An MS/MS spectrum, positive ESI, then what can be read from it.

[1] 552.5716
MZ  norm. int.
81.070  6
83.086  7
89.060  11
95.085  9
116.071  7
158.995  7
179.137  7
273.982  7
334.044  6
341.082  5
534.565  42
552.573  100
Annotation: Ion formula probably C36H74NO2+. tR 626 s.

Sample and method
Sample origin: Escherichia coli
Mass spectrometer: Orbitrap ID-X
Medium: M20
Extract: methanol pellet extraction
Method: Orbitrap ID-X LC-MS/MS
Data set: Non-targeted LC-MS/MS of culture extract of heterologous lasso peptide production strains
